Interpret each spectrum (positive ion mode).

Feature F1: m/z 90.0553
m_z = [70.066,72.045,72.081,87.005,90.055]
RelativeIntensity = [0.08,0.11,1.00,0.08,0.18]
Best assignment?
The ion is C3H8NO2+. Possibly formed in the source. Some main peaks are unassigned, so the spectrum may be mixed. Observed at 70 s.

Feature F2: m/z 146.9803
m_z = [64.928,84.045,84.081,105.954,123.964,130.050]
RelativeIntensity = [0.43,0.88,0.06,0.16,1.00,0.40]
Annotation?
Likely inorganic or metal-containing ion. This scan alone may not settle the call. Estimated probability 0.78. Observed at 121 s.

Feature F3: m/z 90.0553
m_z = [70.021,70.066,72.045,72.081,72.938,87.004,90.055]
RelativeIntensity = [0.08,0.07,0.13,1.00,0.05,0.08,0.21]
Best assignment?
The ion is C3H8NO2+. Possibly formed in the source. Some main peaks are unassigned, so the spectrum may be mixed. Observed at 91 s.

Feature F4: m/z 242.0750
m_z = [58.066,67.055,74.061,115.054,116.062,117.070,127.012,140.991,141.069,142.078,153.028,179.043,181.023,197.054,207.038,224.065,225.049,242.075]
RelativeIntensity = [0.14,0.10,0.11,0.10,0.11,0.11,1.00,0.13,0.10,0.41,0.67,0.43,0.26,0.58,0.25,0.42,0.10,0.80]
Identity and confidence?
Mass differences fit NH3 to 225.049, H2O to 224.065, H2O + NH3 to 207.038, CH3NO to 197.054. Fragments with one fitting formula: 141.069 C11H9+, 115.054 C9H7+, 74.061 C3H8NO+, 58.066 C3H8N+. Observed at 77 s.

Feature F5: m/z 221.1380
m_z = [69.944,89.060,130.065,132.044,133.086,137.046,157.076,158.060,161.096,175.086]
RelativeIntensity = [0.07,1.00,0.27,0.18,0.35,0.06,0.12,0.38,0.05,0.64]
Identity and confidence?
C10H21O5+; most likely C10H20O5 as [M+H]+. No structure assigned. Some main peaks are unassigned, so the spectrum may be mixed. Observed at 121 s.

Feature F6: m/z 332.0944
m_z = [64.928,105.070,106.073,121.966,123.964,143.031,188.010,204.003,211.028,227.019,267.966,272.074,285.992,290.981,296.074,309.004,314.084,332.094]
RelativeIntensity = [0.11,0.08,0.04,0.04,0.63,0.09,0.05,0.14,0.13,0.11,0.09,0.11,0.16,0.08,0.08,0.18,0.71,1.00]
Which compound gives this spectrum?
[M+Na]+ of C11H19NO9; a weak lead is N-acetylneuraminate, CC(=O)NC1C(O)CC(O)(C(=O)O)OC1C(O)C(O)CO or something close to it. Estimated probability 0.69. Observed at 83 s.
Annotated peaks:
  105.070 = C8H9+
  143.031 = C4H8NaO4+
  227.019 = C9H7O7+
  272.074 = C9H15NNaO7+
  314.084 = C11H17NNaO8+
  332.094 = C11H19NNaO9+ (precursor)
Ranked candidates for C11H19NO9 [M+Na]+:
  N-acetylneuraminate, CC(=O)NC1C(O)CC(O)(C(=O)O)OC1C(O)C(O)CO (24%)
  CC(=O)N(O)C1C(O)CC(O)(C(=O)O)OC1CC(O)CO (17%)
  CC(=O)NC(O)(CC(=O)C(=O)O)CC(O)C(O)C(O)CO (10%)
  Aceneuramic acid, CC(=O)NC(C(O)CC(=O)C(=O)O)C(O)C(O)C(O)CO (9%)
  CC(=O)NC1CC(O)(C(=O)O)OC(C(O)C(O)CO)C1O (7%)
  not listed (33%)

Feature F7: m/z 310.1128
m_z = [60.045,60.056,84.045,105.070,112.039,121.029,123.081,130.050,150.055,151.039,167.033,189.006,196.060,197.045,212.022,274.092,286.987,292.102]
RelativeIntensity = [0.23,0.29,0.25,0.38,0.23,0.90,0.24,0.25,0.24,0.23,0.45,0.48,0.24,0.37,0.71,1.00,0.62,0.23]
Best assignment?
Likely N-acetylneuraminate, CC(=O)NC1C(O)CC(O)(C(=O)O)OC1C(O)C(O)CO or a close isomer (C11H19NO9, [M+H]+). Class: Organooxygen compounds. Estimated probability 0.73. Observed at 70 s.
Annotated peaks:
  60.045 = C2H6NO+
  84.045 = C4H6NO+
  105.070 = C8H9+
  112.039 = C5H6NO2+
  121.029 = C7H5O2+
  123.081 = C8H11O+
  130.050 = C5H8NO3+
  150.055 = C8H8NO2+
  151.039 = C8H7O3+
  167.033 = C8H7O4+
  196.060 = C9H10NO4+
  197.045 = C9H9O5+
  274.092 = C11H16NO7+
  292.102 = C11H18NO8+
Ranked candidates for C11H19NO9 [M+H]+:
  N-acetylneuraminate, CC(=O)NC1C(O)CC(O)(C(=O)O)OC1C(O)C(O)CO (28%)
  Aceneuramic acid, CC(=O)NC(C(O)CC(=O)C(=O)O)C(O)C(O)C(O)CO (14%)
  CC(=O)NC(C(O)C(O)CO)C1OC(O)(C(=O)O)CC1O (8%)
  CC(=O)NC1C(O)CC2(OC1C(O)C(O)CO)OC2(O)O (7%)
  CC(=O)NC1C(O)CC(O)(C(=O)O)OC(C(O)CO)C1O (6%)
  not listed (37%)

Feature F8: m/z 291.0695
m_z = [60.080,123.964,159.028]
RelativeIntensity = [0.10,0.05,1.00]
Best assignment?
[M+Na]+ of C10H12N4O5; a weak lead is Inosine, O=c1nc[nH]c2c1ncn2C1OC(CO)C(O)C1O or something close to it. Estimated probability 0.67. Observed at 82 s.
Annotated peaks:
  159.028 = C5H4N4NaO+
Ranked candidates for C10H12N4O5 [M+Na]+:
  Inosine, O=c1nc[nH]c2c1ncn2C1OC(CO)C(O)C1O (26%)
  O=C1N=CN=C2C1C=NN2C1OC(CO)C(O)C1O (7%)
  2-(hydroxymethyl)-5-(7H-purin-6-yloxy)oxolane-3,4-diol, OCC1OC(Oc2ncnc3nc[nH]c23)C(O)C1O (4%)
  2-(hydroxymethyl)-5-(2-hydroxypurin-9-yl)oxolane-3,4-diol, O=c1nc2c(c[nH]1)ncn2C1OC(CO)C(O)C1O (3%)
  not listed (60%)

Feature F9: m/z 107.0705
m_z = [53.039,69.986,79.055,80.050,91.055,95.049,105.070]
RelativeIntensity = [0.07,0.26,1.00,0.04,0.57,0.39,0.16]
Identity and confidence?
Best ion formula, uncertain: C4H11O3+. This spectrum alone may not be enough to confirm it. Some main peaks are unassigned, so the spectrum may be mixed. Observed at 73 s.

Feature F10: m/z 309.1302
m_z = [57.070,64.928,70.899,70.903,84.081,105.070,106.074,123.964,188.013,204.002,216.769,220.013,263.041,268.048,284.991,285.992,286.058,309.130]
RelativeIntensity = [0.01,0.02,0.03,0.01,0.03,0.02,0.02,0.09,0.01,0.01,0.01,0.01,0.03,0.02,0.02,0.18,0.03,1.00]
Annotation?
Fragments with one fitting formula: 105.070 C8H9+, 84.081 C5H10N+, 57.070 C4H9+. Observed at 106 s.

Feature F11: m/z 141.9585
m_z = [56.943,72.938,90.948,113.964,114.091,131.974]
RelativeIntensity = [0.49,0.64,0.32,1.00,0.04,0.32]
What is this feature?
Likely inorganic or metal-containing ion. Estimated probability 0.80. Observed at 98 s.

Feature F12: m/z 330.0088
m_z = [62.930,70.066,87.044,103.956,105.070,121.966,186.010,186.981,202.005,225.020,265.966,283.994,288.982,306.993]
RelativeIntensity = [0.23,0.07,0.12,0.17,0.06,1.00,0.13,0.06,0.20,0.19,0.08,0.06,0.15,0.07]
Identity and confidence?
Fragments with one fitting formula: 105.070 C8H9+, 87.044 C4H7O2+, 70.066 C4H8N+. Observed at 123 s.

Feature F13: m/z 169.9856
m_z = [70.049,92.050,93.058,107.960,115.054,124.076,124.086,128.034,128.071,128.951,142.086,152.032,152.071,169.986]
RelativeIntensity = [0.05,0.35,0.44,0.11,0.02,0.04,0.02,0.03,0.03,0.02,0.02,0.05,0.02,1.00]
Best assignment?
Not annotated. Observed at 61 s.

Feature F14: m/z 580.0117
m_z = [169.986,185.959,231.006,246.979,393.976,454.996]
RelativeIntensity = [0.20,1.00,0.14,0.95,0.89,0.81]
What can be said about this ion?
Likely inorganic or metal-containing ion. Estimated probability 0.80. Observed at 55 s.

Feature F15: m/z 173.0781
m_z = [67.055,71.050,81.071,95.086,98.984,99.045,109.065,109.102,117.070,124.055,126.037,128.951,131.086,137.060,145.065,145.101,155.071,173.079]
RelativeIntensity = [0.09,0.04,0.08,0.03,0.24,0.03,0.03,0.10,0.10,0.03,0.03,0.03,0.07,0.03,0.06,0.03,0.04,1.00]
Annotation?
The ion is C6H14NaO4+. Another ion of the same compound would help confirm this. Observed at 108 s.

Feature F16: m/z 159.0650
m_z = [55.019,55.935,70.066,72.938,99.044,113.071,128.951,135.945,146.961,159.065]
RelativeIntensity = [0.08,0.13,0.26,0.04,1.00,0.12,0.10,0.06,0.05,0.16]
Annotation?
Mass differences fit C2H4O2 to 99.044. Fragments with one fitting formula: 113.071 C5H9N2O+, 99.044 C5H7O2+, 55.019 C3H3O+. Observed at 55 s.

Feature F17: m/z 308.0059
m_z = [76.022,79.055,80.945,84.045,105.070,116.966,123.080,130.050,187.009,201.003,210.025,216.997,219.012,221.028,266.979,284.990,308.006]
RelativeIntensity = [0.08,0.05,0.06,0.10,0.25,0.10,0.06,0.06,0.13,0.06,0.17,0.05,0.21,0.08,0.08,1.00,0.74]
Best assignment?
Fragments with one fitting formula: 130.050 C5H8NO3+, 105.070 C8H9+, 84.045 C4H6NO+, 79.055 C6H7+. Observed at 74 s.

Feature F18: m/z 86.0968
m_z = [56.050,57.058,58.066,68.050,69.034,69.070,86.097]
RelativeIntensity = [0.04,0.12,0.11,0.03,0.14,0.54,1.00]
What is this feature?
C5H12N+; most likely C5H11N as [M+H]+. No structure assigned. Estimated probability 0.80. Observed at 58 s.
Annotated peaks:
  56.050 = C3H6N+
  58.066 = C3H8N+
  69.070 = C5H9+
  86.097 = C5H12N+ (precursor)
Ranked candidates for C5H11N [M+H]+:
  pentan-2-imine, CCCC(C)=N (15%)
  Piperidine, C1CCNCC1 (10%)
  not listed (75%)

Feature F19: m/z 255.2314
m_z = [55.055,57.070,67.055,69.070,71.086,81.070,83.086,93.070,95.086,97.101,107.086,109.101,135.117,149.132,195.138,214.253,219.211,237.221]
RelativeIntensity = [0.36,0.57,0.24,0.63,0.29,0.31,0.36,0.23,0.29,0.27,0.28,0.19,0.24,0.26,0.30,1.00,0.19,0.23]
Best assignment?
The ion is C16H31O2+. Class: Fatty Acyls. Estimated probability 1.00. Observed at 93 s.
Annotated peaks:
  55.055 = C4H7+
  57.070 = C4H9+
  67.055 = C5H7+
  69.070 = C5H9+
  71.086 = C5H11+
  81.070 = C6H9+
  83.086 = C6H11+
  93.070 = C7H9+
  95.086 = C7H11+
  97.101 = C7H13+
  107.086 = C8H11+
  109.101 = C8H13+
  135.117 = C10H15+
  219.211 = C16H27+
  237.221 = C16H29O+

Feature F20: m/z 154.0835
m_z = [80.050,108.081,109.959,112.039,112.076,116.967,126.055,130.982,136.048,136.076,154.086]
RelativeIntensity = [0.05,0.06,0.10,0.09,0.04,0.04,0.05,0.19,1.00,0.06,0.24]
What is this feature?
The ion is C8H12NO2+. Some main peaks are unassigned, so the spectrum may be mixed. Observed at 78 s.

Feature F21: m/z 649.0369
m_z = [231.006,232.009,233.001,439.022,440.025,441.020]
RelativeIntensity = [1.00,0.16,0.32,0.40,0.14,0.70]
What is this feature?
Candidate ion formulas, none certain: C30H18O15P+, score 0.12. Observed at 99 s.

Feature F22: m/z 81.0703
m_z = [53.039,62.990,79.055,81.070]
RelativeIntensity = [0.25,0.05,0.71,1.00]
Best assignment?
Mass differences fit C2H4 to 53.039. Fragments with one fitting formula: 79.055 C6H7+, 53.039 C4H5+. Candidate ion formulas, none certain: C6H9+, score 0.58. Observed at 79 s.

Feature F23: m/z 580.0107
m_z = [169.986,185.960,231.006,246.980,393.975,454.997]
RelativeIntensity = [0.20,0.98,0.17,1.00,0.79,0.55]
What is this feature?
Likely inorganic or metal-containing ion. Estimated probability 0.80. Observed at 94 s.

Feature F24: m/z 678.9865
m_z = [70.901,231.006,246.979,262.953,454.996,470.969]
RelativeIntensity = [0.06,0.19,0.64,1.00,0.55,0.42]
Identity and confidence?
Likely inorganic or metal-containing ion. Estimated probability 0.80. Observed at 94 s.

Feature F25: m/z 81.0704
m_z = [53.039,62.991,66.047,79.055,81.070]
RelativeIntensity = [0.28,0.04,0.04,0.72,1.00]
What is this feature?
Mass differences fit C2H4 to 53.039. Fragments with one fitting formula: 79.055 C6H7+, 53.039 C4H5+. Observed at 104 s.

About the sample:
Acquired on: q-exactive plus
Run type: pooled QC
Study: chronic-stage Chagas disease - inner vs outer left ventricle (mouse)
Accession: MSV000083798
